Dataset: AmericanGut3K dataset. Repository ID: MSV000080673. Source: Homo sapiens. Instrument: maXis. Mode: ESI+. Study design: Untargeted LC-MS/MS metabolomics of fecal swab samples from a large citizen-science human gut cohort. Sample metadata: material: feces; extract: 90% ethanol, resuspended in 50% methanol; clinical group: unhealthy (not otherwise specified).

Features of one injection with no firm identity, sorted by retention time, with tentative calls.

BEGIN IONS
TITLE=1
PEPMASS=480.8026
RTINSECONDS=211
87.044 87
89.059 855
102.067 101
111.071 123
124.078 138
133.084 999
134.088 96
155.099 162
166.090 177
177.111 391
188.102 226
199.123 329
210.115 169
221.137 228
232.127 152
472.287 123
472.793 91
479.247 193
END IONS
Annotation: Fragments with one fitting formula: 89.059 C4H9O2+, 87.044 C4H7O2+. Commonly read as 89.059 (polyethylene glycol unit), though other structures fit.

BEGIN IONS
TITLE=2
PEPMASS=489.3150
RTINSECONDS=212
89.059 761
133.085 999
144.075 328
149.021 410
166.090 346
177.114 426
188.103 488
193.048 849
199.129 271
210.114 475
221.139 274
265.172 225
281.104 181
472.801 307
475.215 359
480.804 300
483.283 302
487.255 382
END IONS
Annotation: Fragments with one fitting formula: 144.075 C5H10N3O2+, 89.059 C4H9O2+. Commonly read as 89.059 (polyethylene glycol unit), though other structures fit.

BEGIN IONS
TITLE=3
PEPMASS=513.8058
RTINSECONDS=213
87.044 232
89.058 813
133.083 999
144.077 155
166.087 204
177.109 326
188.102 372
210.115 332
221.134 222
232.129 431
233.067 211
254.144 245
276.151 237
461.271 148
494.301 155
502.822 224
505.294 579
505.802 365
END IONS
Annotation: Fragments with one fitting formula: 87.044 C4H7O2+.

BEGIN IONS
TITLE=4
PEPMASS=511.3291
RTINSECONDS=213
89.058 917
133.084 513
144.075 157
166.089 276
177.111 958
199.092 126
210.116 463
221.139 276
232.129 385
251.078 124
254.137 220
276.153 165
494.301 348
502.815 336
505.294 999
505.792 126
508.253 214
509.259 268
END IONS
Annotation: Ion formula probably C28H47O8+. A better scan would help confirm this. Some main peaks are unassigned, so the spectrum may be mixed.

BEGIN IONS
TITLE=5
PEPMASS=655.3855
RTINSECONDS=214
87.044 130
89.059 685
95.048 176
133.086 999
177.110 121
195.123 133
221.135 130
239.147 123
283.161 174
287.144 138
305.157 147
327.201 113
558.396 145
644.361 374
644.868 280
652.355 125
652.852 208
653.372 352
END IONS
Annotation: Ion formula probably C31H59O14+. A better scan would help confirm this.

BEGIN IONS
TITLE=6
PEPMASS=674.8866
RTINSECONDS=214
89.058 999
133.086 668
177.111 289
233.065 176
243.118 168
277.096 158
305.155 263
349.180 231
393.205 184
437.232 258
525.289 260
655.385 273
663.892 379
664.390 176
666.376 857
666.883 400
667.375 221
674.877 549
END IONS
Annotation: No confident match or formula.

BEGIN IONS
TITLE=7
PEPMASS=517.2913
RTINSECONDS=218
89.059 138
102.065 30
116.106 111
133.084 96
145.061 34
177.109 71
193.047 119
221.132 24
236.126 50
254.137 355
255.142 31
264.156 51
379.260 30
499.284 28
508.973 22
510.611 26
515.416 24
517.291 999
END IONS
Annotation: Fragments with one fitting formula: 102.065 C3H8N3O+, 89.059 C4H9O2+. Commonly read as 89.059 (polyethylene glycol unit), though other structures fit.

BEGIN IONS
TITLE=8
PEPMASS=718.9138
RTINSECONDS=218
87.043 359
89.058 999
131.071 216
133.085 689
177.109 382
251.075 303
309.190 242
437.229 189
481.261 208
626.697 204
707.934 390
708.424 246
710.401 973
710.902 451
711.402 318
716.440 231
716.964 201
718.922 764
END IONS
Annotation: Fragments with one fitting formula: 131.071 C6H11O3+, 87.043 C4H7O2+.

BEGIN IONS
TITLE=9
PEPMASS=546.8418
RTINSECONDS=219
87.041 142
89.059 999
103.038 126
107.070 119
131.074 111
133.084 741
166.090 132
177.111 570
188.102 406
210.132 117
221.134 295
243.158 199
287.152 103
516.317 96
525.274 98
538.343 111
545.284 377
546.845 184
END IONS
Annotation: Fragments with one fitting formula: 107.070 C4H11O3+, 103.038 C4H7O3+, 89.059 C4H9O2+. Commonly read as 89.059 (polyethylene glycol unit), though other structures fit.

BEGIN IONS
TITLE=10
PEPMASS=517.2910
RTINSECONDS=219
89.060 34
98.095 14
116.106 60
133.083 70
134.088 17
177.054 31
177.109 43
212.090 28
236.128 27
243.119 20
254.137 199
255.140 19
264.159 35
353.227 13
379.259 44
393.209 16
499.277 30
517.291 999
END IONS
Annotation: Neutral losses: H2O to 499.277. Fragments with one fitting formula: 98.095 C6H12N+, 89.060 C4H9O2+. Commonly read as 89.060 (polyethylene glycol unit), though other structures fit.

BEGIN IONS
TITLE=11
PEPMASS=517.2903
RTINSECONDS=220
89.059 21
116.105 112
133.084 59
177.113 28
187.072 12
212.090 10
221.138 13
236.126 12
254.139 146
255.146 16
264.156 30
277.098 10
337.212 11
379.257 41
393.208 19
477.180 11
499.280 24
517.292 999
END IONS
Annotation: Neutral losses: H2O to 499.280. Fragments with one fitting formula: 89.059 C4H9O2+.

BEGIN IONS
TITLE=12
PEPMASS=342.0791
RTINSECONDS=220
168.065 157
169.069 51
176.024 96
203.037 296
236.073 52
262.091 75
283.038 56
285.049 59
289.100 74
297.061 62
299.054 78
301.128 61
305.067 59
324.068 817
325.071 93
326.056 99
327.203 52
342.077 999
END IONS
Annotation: Neutral losses: H2O to 324.068. Ion formula probably C18H14ClFN3O+. A better scan would help confirm this.
Candidates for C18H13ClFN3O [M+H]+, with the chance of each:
alpha-Hydroxymidazolam, OCc1ncc2n1-c1ccc(Cl)cc1C(c1ccccc1F)=NC2 0.37
4-hydroxymidazolam, Cc1ncc2n1-c1ccc(Cl)cc1C(c1ccccc1F)=NC2O 0.06
other 0.57

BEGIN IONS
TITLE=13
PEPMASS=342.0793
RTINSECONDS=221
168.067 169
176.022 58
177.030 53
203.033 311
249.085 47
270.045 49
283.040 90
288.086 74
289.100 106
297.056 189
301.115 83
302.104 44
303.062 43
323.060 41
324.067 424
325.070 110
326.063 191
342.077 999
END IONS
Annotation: Neutral losses: H2O to 324.067, CH3NO to 297.056.

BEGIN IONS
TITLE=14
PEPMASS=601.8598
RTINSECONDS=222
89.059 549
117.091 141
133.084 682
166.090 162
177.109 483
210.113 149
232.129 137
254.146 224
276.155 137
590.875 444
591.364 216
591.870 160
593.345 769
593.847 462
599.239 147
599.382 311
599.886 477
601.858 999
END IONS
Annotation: Fragments with one fitting formula: 117.091 C6H13O2+, 89.059 C4H9O2+. Commonly read as 89.059 (polyethylene glycol unit), though other structures fit.

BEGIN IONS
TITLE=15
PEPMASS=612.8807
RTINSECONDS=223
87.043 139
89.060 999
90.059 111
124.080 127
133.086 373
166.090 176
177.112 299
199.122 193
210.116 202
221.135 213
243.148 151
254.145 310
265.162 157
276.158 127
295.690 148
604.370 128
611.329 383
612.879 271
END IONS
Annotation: Fragments with one fitting formula: 133.086 C6H13O3+, 89.060 C4H9O2+. Commonly read as 133.086 (polyethylene glycol unit), 89.060 (polyethylene glycol unit), though other structures fit.

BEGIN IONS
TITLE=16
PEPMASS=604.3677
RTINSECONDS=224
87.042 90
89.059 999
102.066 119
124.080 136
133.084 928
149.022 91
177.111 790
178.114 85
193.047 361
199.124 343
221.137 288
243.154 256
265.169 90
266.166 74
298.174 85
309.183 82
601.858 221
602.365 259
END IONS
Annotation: Ion formula probably C30H54NO11+. A better scan would help confirm this.

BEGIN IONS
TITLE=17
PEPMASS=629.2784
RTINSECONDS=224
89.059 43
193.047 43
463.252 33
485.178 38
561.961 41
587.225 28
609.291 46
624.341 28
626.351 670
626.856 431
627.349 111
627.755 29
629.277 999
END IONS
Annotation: Ion formula C28H46NaO14+; adduct and structure open. Another ion of the same compound would help confirm this. Some main peaks are unassigned, so the spectrum may be mixed.

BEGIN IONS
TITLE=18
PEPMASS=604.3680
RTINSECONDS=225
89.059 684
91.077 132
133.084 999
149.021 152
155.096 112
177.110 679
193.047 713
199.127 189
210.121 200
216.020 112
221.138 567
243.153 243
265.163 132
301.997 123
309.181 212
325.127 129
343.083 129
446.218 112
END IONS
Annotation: Ion formula probably C30H54NO11+. A better scan would help confirm this.

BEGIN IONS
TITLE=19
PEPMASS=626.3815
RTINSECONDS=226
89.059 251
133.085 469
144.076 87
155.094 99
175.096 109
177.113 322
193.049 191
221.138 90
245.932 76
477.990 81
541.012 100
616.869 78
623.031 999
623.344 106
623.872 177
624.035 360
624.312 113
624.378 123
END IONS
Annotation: Fragments with one fitting formula: 144.076 C5H10N3O2+, 89.059 C4H9O2+. Commonly read as 89.059 (polyethylene glycol unit), though other structures fit.

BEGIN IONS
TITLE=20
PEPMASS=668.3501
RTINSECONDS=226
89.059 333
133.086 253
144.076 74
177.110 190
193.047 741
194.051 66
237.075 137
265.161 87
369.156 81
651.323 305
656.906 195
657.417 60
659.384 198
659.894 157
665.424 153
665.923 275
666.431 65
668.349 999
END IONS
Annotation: Neutral losses: NH3 to 651.323. Ion formula C30H54NO15+; adduct and structure open. A better scan would help confirm this.

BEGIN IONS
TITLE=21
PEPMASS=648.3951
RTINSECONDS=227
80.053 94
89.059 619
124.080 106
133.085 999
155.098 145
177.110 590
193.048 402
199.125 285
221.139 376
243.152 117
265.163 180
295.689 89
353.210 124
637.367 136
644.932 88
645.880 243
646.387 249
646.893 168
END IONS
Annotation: Ion formula probably C32H58NO12+. A better scan would help confirm this.

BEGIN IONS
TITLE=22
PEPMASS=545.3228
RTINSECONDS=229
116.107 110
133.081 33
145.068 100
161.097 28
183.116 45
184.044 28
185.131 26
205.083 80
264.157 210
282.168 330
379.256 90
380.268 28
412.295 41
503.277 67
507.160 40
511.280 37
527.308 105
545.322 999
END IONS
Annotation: Neutral losses: C3H6 to 503.277. Ion formula probably C30H45N2O7+.
Candidates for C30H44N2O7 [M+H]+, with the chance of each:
CC(C)NCC(O)COc1ccc(CCC(=O)N(CC(O)COc2ccc(CCC(=O)O)cc2)C(C)C)cc1 0.15
other 0.85

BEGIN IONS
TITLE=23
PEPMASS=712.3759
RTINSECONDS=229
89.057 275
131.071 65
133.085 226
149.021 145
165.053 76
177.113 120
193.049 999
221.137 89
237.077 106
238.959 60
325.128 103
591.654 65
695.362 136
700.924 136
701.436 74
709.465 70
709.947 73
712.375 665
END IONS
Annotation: Likely formula C32H54O16 ([M+NH4]+, ion C32H58NO16+). A better scan would help confirm this.

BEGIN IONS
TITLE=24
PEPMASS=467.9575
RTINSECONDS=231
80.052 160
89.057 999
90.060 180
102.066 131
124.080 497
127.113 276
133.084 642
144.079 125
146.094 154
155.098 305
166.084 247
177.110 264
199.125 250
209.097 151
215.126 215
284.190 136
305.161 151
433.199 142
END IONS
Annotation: No confident match or formula.

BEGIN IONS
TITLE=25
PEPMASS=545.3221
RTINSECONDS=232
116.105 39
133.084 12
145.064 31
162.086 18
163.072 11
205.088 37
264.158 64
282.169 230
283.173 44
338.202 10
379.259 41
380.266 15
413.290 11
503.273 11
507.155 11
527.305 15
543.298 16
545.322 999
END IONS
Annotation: Ion formula probably C30H45N2O7+.
Candidates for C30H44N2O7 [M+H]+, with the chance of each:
CC(C)NCC(O)COc1ccc(CCC(=O)N(CC(O)COc2ccc(CCC(=O)O)cc2)C(C)C)cc1 0.22
other 0.78
